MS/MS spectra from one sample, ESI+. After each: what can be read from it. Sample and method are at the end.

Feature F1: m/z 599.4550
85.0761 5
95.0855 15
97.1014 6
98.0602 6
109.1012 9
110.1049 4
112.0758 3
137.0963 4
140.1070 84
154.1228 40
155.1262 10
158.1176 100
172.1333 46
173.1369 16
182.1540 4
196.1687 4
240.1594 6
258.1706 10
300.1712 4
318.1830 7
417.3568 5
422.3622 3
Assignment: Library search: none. Formula: undetermined. Small ions: 172.1333 C9H18NO2+, 158.1176 C8H16NO2+, 154.1228 C9H16NO+, 140.1070 C8H14NO+, 109.1012 C8H13+, 98.0602 C5H8NO+, 97.1014 C7H13+, 95.0855 C7H11+. RT 11.6 min.

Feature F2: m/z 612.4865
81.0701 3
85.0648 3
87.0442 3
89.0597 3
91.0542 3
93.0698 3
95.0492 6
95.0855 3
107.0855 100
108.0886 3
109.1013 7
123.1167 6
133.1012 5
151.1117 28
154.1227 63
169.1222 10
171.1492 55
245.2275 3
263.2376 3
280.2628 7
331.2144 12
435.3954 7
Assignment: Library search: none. Formula: undetermined. Small ions: 171.1492 C9H19N2O+, 169.1222 C10H17O2+, 154.1227 C9H16NO+, 151.1117 C10H15O+, 133.1012 C10H13+, 123.1167 C9H15+, 109.1013 C8H13+, 107.0855 C8H11+, 95.0492 C6H7O+. RT 11.5 min.

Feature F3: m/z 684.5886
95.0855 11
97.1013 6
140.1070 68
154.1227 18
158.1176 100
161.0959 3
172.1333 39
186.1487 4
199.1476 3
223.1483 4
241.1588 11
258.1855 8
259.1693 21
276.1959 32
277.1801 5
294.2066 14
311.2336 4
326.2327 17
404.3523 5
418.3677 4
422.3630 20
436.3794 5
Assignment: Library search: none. Formula candidates: C39H78N3O6+ (score 0.16, explains 95%). Small ions: 172.1333 C9H18NO2+, 158.1176 C8H16NO2+, 154.1227 C9H16NO+, 140.1070 C8H14NO+, 97.1013 C7H13+, 95.0855 C7H11+. RT 11.5 min.

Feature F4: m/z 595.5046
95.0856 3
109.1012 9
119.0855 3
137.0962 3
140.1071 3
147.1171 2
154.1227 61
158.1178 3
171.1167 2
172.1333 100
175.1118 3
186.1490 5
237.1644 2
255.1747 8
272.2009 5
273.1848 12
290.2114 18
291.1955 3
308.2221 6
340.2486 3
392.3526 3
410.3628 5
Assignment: Tentative composition C35H67N2O5+. Confidence 0.81. RT 11.6 min.
Possible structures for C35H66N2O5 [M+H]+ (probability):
- CCCCCCCCCCC(CCCCC=CC(=O)OC)N(CCCCCOC1CCCCO1)C(=O)CCCN(C)C, p=0.08
- C=CC(=O)NC(C)CC(C)(C)OCC(C)C(C)(C)C(C)(C)OCCC(C)(C)C(C)(C)OCC(C)C(C)(C)NC(=O)C=C, p=0.04
- none of these, p=0.88
Peak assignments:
- 410.3628 C25H48NO3+
- 308.2221 C18H30NO3+
- 290.2114 C18H28NO2+
- 273.1848 C18H25O2+
- 272.2009 C18H26NO+
- 255.1747 C18H23O+
- 186.1490 C10H20NO2+
- 172.1333 C9H18NO2+
- 154.1227 C9H16NO+
- 109.1012 C8H13+

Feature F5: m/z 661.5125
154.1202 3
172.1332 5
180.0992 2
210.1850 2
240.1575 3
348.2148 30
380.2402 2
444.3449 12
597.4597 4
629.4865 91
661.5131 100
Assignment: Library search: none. Formula: undetermined. Precursor loses CH4O to 629.4865. Small ions: 172.1332 C9H18NO2+. RT 11.5 min.

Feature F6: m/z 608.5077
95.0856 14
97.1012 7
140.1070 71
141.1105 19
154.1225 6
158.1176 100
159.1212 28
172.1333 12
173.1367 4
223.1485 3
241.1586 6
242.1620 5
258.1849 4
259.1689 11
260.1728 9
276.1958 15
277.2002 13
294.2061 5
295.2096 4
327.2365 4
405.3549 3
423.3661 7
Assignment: Tentative composition C36H67N2O5+. The selected precursor is its M+1 isotope peak. Confidence 0.81. RT 11.5 min.

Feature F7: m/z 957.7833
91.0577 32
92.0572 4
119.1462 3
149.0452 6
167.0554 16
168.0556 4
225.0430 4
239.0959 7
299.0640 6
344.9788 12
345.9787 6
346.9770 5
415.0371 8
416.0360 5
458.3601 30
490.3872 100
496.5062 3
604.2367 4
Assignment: Tentative composition C52H109O14+. Another ion of the same compound would help confirm this. Confidence 0.58. RT 11.5 min.
Peak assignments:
- 167.0554 C5H11O6+
- 149.0452 C5H9O5+

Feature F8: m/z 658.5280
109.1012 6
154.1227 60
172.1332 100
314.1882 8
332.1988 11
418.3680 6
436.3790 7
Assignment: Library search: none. Formula: undetermined. Small ions: 172.1332 C9H18NO2+, 154.1227 C9H16NO+, 109.1012 C8H13+. RT 11.6 min.

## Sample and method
Source given for the study: environmental samples
Mass spectrometer: Q Exactive
Study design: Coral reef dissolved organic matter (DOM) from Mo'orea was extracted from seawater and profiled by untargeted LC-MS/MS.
Sample metadata: method: Q Exactive LC-MS/MS, PPL extract; setting: coral reef, Mo'orea; material: seawater DOM (PPL extract)
Study: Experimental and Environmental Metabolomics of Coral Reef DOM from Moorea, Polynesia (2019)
